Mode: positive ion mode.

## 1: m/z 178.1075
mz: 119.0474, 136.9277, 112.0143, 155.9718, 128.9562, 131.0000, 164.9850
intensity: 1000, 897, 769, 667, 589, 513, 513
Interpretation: Tentative composition C7H16NO4+. RT = 154 s

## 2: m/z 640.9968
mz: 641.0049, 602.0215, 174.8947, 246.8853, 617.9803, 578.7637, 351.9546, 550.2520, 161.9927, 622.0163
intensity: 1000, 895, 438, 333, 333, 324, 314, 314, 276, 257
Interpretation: Reads as inorganic or metal-containing ion. (p = 0.65). RT = 191 s

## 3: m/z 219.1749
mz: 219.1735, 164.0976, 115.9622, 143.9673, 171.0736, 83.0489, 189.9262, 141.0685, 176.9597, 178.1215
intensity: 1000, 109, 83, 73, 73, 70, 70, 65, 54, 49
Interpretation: Tentative composition C15H23O+. Possibly formed in the source. RT = 365 s

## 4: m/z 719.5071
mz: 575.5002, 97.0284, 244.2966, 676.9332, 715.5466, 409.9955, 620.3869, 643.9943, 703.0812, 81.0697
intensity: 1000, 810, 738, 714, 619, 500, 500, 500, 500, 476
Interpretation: Tentative composition C37H71N2O11+. This ion alone may not settle the call. RT = 388 s

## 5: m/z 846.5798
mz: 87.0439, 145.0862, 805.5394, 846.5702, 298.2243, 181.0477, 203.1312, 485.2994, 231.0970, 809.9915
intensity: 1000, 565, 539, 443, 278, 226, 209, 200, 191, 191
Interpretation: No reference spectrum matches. No confident formula. Fragments with one fitting formula: 145.0862 C7H13O3+, 87.0439 C4H7O2+. RT = 412 s

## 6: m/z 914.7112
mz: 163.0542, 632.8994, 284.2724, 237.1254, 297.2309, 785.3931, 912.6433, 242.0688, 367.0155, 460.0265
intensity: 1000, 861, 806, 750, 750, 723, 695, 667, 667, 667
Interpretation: Tentative composition C48H100NO14+. This ion alone may not settle the call. RT = 420 s

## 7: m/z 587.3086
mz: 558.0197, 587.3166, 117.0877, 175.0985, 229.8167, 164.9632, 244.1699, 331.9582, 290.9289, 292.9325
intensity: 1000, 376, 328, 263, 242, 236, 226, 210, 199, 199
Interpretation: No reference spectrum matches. No confident formula. RT = 538 s

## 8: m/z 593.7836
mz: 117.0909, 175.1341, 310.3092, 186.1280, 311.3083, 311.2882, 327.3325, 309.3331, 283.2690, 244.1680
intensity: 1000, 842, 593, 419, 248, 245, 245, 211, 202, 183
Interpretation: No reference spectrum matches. No confident formula. RT = 551 s

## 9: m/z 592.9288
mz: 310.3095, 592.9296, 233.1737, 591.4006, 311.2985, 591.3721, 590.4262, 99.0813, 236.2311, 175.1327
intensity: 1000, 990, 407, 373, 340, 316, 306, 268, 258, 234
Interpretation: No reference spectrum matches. No confident formula. RT = 559 s

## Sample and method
Source: Homo sapiens
Mass spectrometer: maXis impact HD
Study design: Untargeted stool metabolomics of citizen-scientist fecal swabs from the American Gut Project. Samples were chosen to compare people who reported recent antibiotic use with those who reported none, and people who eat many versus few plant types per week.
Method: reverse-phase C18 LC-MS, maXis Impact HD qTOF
Material: stool (fecal swab)
Extract: 90% ethanol-water
Project: American Gut Phase 1 - Metabolomics
